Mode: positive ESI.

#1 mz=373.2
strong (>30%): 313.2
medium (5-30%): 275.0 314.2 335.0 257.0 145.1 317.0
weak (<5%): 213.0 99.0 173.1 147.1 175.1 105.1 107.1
Likely CCC=CCC1C(=O)C=CC1(CCCCCCCC(=O)O)OC(C)=O or a close isomer (C20H30O5, [M+Na]+). Class: Fatty Acyls. (p = 0.76). Elutes at 217 s.
Ranked candidates for C20H30O5 [M+Na]+: CCC=CCC1C(=O)C=CC1(CCCCCCCC(=O)O)OC(C)=O 0.43; other 0.57

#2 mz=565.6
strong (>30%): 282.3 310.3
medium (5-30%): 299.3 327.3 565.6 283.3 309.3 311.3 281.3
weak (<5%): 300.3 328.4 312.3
Tentatively N-[2-(hexadecanoylamino)ethyl]octadecanamide, CCCCCCCCCCCCCCCCCC(=O)NCCNC(=O)CCCCCCCCCCCCCCC or a related isomer (C36H72N2O2, [M+H]+). A better scan would help confirm this. (p = 0.69). Elutes at 338 s.
Ranked candidates for C36H72N2O2 [M+H]+: N-[2-(hexadecanoylamino)ethyl]octadecanamide, CCCCCCCCCCCCCCCCCC(=O)NCCNC(=O)CCCCCCCCCCCCCCC 0.69; other 0.31

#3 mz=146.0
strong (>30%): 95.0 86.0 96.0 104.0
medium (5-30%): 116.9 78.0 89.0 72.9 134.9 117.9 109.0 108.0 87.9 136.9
Reads as inorganic or metal-containing ion. A better scan would help confirm this. (p = 0.64). Elutes at 185 s.

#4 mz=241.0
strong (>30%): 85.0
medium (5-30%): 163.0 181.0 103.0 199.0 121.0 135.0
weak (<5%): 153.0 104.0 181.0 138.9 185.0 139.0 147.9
Reads as inorganic or metal-containing ion. (p = 0.80). Elutes at 205 s.

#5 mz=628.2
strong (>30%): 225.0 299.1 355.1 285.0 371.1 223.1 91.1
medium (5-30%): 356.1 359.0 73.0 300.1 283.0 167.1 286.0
Reads as siloxane background ion. (p = 0.95). Elutes at 304 s.

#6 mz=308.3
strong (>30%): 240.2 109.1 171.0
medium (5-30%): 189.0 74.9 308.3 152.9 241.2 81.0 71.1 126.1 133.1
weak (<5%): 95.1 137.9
Likely formula C18H33N3O ([M+H]+, ion C18H34N3O+). Class: Fatty Acyls. (p = 0.76). Elutes at 240 s.
Ranked candidates for C18H33N3O [M+H]+: CCCCCCCCCCCC(=O)NCCCn1cccn1 (in silico) 0.16; other 0.84

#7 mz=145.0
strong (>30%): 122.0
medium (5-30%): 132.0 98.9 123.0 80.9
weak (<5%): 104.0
Tentative composition C5H2N2NaS+. A better scan would help confirm this. Elutes at 435 s.

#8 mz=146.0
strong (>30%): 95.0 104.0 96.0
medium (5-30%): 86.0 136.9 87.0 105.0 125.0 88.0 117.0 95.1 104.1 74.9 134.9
Reads as inorganic or metal-containing ion. A better scan would help confirm this. (p = 0.62). Elutes at 230 s.

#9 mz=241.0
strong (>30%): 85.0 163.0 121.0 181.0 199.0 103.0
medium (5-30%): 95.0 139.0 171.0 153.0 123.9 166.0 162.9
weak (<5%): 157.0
Reads as inorganic or metal-containing ion. A better scan would help confirm this. (p = 0.69). Elutes at 161 s.

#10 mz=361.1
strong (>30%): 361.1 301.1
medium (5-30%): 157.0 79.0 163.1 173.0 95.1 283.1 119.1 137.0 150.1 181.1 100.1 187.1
Tentative composition C19H21O7+. A better scan would help confirm this. (p = 0.87). Elutes at 171 s.

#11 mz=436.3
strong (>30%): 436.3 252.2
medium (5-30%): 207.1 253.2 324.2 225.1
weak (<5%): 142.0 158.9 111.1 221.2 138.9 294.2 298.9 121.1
Likely formula C23H43NO5 ([M+Na]+, ion C23H43NNaO5+). Another ion of the same compound would help confirm this. (p = 0.88). Elutes at 292 s.

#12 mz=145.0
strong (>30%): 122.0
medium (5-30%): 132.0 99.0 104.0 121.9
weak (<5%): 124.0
Tentative composition C5H2N2NaS+. A better scan would help confirm this. Elutes at 377 s.

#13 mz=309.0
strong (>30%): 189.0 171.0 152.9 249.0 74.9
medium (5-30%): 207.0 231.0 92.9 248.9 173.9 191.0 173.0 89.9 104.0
Reads as inorganic or metal-containing ion. (p = 0.80). Elutes at 225 s.

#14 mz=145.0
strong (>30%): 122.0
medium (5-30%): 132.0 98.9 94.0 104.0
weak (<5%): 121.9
Probably not a sample metabolite as such: chromium adduct ion, CrC2H7NO3+. A better scan would help confirm this. (p = 0.81). Elutes at 404 s.

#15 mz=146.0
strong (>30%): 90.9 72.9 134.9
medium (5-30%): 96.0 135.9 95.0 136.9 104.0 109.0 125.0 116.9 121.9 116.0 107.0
Reads as inorganic or metal-containing ion. A better scan would help confirm this. (p = 0.65). Elutes at 138 s.

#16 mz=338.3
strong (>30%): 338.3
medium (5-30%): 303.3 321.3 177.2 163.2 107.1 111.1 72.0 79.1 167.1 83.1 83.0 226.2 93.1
Tentative composition C22H44NO+. Elutes at 320 s.

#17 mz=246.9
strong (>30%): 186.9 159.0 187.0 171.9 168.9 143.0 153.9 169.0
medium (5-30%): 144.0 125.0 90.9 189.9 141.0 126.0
Reads as inorganic or metal-containing ion. A better scan would help confirm this. (p = 0.67). Elutes at 175 s.

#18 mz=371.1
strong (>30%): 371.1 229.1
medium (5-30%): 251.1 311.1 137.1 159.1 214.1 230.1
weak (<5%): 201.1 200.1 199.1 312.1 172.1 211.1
Likely CC(=O)OC1CCC(C)C2(C)C(OC(C)=O)c3c(C)coc3C(=O)C12 (C19H24O6, [M+Na]+). Class: Prenol lipids. (p = 0.82). Elutes at 210 s.
Ranked candidates for C19H24O6 [M+Na]+: CC(=O)OC1CCC(C)C2(C)C(OC(C)=O)c3c(C)coc3C(=O)C12 0.82; other 0.18

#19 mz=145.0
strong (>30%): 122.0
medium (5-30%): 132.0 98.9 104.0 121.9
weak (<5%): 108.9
Probably not a sample metabolite as such: iron adduct ion, FeC3H7NO2+. A better scan would help confirm this. (p = 0.89). Elutes at 335 s.

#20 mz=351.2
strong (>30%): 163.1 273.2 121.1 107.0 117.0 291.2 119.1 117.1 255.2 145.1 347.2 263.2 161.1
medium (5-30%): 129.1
Tentative composition C20H31O5+. Elutes at 219 s.

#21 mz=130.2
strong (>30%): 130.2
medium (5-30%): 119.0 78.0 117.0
Tentative composition C8H20N+. A better scan would help confirm this. Elutes at 408 s.

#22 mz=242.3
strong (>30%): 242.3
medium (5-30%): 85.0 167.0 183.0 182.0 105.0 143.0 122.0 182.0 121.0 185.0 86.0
Tentative composition C16H36N+. A better scan would help confirm this. Elutes at 229 s.

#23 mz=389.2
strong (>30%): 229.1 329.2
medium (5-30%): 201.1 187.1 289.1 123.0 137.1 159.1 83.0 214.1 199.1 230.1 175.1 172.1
Likely formula C22H28O6 ([M+H]+, ion C22H29O6+). Class: Prenol lipids. (p = 0.94). Elutes at 235 s.
Ranked candidates for C22H28O6 [M+H]+: CC=C(C)C(=O)OC1CCC2C(=O)c3occ(C)c3C(OC(C)=O)C2(C)C1C 0.18; other 0.82

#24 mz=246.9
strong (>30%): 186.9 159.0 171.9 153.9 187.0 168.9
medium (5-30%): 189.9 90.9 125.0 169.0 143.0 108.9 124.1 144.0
Reads as inorganic or metal-containing ion. A better scan would help confirm this. (p = 0.59). Elutes at 228 s.

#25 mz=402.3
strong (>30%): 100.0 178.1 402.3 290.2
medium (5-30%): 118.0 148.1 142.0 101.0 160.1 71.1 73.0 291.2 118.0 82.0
[M+H]+ of C22H43NO5; best candidate, uncertain: CCCCC(CC)COC(=O)CCN(O)CCC(=O)OCC(CC)CCCC. (p = 0.66). Elutes at 282 s.
Ranked candidates for C22H43NO5 [M+H]+: CCCCC(CC)COC(=O)CCN(O)CCC(=O)OCC(CC)CCCC 0.66; other 0.34

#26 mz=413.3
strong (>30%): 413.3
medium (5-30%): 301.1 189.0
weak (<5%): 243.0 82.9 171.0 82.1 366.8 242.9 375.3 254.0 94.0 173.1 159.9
Tentatively Dioctyl Phthalate, CCCCCCCCOC(=O)c1ccccc1C(=O)OCCCCCCCC or a related isomer (C24H38O4, [M+Na]+). Elutes at 313 s.

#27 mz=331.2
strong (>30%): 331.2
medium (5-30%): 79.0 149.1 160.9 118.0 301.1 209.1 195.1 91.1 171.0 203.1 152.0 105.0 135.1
Tentative composition C20H27O4+. A better scan would help confirm this. Elutes at 186 s.

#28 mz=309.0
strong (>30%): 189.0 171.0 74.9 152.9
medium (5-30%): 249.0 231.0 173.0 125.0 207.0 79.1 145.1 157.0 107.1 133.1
Reads as inorganic or metal-containing ion. (p = 0.80). Elutes at 163 s.

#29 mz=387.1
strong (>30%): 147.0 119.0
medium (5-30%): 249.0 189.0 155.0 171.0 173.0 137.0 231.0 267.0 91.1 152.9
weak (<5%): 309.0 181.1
Likely formula C20H18O8 ([M+H]+, ion C20H19O8+). A better scan would help confirm this. (p = 0.76). Elutes at 146 s.
Ranked candidates for C20H18O8 [M+H]+: Terphenolide, COc1cc(-c2ccc(O)cc2)c(OC)c(O)c1C1=CC(=O)OC1CC(=O)O 0.35; COc1cc(C2=CC(=O)OC2CC(=O)O)c(OC)c(O)c1-c1ccc(O)cc1 0.03; COc1c(C2=CC(=O)CC(OC)C(=O)O2)cc(O)c(-c2ccc(O)cc2)c1O 0.03; other 0.59

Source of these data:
MS platform: Maxis II HD Bruker q-TOF
Preparation in this study: Pooled natural product standards from 96-well plates; single LC method for both polarities; Maxis II HD Bruker q-TOF, positive ESI, data-dependent MS/MS.
Run type: standard
Dataset: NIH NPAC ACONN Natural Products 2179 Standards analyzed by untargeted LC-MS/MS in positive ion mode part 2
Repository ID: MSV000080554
